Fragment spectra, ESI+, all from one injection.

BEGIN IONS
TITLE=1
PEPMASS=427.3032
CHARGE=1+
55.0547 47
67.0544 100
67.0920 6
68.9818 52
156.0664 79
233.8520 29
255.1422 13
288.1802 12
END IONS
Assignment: Tentative composition C22H44NaO6+. This scan alone may not settle the call. Some main peaks are unassigned, so the spectrum may be mixed. Observed at 322 s.

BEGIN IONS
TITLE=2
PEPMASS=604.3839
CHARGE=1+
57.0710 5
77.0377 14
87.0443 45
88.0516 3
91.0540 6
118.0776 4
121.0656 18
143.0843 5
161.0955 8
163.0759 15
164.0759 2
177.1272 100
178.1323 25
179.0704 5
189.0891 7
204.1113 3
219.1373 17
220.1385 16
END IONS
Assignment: Likely Cc1cc(CCC(=O)OCCOCCOCCOC(=O)CCc2cc(C)c(O)c(C(C)(C)C)c2)cc(C(C)(C)C)c1O (C34H50O8, [M+NH4]+). Class: Benzene and substituted derivatives. Observed at 319 s.
Chance of each structure for C34H50O8 [M+NH4]+: Cc1cc(CCC(=O)OCCOCCOCCOC(=O)CCc2cc(C)c(O)c(C(C)(C)C)c2)cc(C(C)(C)C)c1O: 0.70; Cc1cc(CCC(=O)OCCOCCOCCOC(=O)CCc2cc(C)c(O)c(C(C)(C)C)c2)cc(CC(C)C)c1O: 0.03; something else: 0.27
Annotated peaks: 219.1373 C14H19O2+ from *C(=O)CCc1cc(C)c(O)c(C(C)(C)C)c1; 179.0704 C10H11O3+; 177.1272 C12H17O+ from *Cc1cc(C)c(O)c(C(C)(C)C)c1; 163.0759 C10H11O2+; 161.0955 C11H13O+; 121.0656 C8H9O+; 91.0540 C7H7+ benzyl/tropylium; 87.0443 C4H7O2+; 77.0377 C6H5+ phenyl

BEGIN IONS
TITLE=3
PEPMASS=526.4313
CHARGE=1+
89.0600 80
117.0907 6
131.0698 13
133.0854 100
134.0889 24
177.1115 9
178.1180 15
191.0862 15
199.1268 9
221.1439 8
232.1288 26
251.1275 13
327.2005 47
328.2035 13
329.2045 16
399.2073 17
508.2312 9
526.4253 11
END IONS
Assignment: Likely formula C27H56O8 ([M+NH4]+, ion C27H60NO8+). Class: Organooxygen compounds. Observed at 322 s.
Chance of each structure for C27H56O8 [M+NH4]+: CCCCCCCCCCCCCOCCOCCOCCOCCOCCOCCOCCO: 0.18; CCCCCCCCCCCC(C)OCCOCCOCCOCCOCCOCCOCCO (in silico): 0.06; something else: 0.76
Annotated peaks: 526.4253 precursor; 327.2005 C14H31O8+; 131.0698 C6H11O3+; 117.0907 C6H13O2+

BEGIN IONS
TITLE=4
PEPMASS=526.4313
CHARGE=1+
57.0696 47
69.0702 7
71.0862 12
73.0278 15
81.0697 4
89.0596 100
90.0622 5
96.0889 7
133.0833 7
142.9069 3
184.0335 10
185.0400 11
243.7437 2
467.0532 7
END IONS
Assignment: Likely formula C27H56O8 ([M+NH4]+, ion C27H60NO8+). Class: Organooxygen compounds. Observed at 320 s.
Chance of each structure for C27H56O8 [M+NH4]+: CCCCCCCCCCCCCOCCOCCOCCOCCOCCOCCOCCO: 0.49; CC(C)CCCCCCCCCCOCCOCCOCCOCCOCCOCCOCCO: 0.06; CCCCCCCCCCCCOCC(C)OCCOCCOCCOCCOCCOCCO: 0.06; CCCCCCCOCCOCCOCCOCCOCCOCCOCCOCCCCCC: 0.05; something else: 0.34
Annotated peaks: 81.0697 C6H9+; 73.0278 C3H5O2+; 71.0862 C5H11+; 69.0702 C5H9+; 57.0696 C4H9+

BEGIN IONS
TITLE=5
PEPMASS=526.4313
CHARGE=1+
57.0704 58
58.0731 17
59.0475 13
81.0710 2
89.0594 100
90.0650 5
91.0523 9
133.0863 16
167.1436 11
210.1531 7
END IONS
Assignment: Likely formula C27H56O8 ([M+NH4]+, ion C27H60NO8+). Class: Organooxygen compounds. Observed at 321 s.
Chance of each structure for C27H56O8 [M+NH4]+: CCCCCCCCCCCCCOCCOCCOCCOCCOCCOCCOCCO: 0.49; CC(C)CCCCCCCCCCOCCOCCOCCOCCOCCOCCOCCO: 0.06; CCCCCCCCCCCCOCC(C)OCCOCCOCCOCCOCCOCCO: 0.06; CCCCCCCOCCOCCOCCOCCOCCOCCOCCOCCCCCC: 0.05; something else: 0.34
Annotated peaks: 167.1436 C11H19O+; 57.0704 C4H9+

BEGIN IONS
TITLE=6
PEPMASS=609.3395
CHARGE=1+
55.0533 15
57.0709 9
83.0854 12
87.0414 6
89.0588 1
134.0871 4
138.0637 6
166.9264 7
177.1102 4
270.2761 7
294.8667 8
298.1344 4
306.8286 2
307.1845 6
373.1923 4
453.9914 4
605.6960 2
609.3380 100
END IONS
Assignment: Tentative composition C34H50NaO8+. This scan alone may not settle the call. Observed at 321 s.

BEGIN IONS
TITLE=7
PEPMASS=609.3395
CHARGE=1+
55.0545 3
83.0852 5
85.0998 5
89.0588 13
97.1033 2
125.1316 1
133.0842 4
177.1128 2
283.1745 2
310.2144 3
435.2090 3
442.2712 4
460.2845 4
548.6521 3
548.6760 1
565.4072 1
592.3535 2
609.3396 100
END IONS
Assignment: Tentative composition C34H50NaO8+. This scan alone may not settle the call. Observed at 321 s.
Annotated peaks: 609.3396 precursor; 442.2712 C27H38O5+•; 310.2144 C18H30O4+•; 283.1745 C12H27O7+; 125.1316 C9H17+; 83.0852 C6H11+; 55.0545 C4H7+

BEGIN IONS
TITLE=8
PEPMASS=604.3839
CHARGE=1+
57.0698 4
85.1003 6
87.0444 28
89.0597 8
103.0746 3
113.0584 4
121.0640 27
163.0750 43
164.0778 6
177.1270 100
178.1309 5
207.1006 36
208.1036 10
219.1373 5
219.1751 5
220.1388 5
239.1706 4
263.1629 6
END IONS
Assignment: Likely Cc1cc(CCC(=O)OCCOCCOCCOC(=O)CCc2cc(C)c(O)c(C(C)(C)C)c2)cc(C(C)(C)C)c1O (C34H50O8, [M+NH4]+). Class: Benzene and substituted derivatives. Observed at 319 s.
Chance of each structure for C34H50O8 [M+NH4]+: Cc1cc(CCC(=O)OCCOCCOCCOC(=O)CCc2cc(C)c(O)c(C(C)(C)C)c2)cc(C(C)(C)C)c1O: 0.82; something else: 0.18
Annotated peaks: 263.1629 C16H23O3+ from *CCOC(=O)CCc1cc(C)c(O)c(C(C)(C)C)c1; 219.1751 C15H23O+; 219.1373 C14H19O2+ from *C(=O)CCc1cc(C)c(O)c(C(C)(C)C)c1; 207.1006 C12H15O3+; 177.1270 C12H17O+ from *Cc1cc(C)c(O)c(C(C)(C)C)c1; 163.0750 C10H11O2+; 121.0640 C8H9O+; 87.0444 C4H7O2+; 85.1003 C6H13+; 57.0698 C4H9+ from *C(C)(C)C

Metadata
Organism or sample type: Tunicata
Instrument: 6545 Q-TOF LC/MS
Preparation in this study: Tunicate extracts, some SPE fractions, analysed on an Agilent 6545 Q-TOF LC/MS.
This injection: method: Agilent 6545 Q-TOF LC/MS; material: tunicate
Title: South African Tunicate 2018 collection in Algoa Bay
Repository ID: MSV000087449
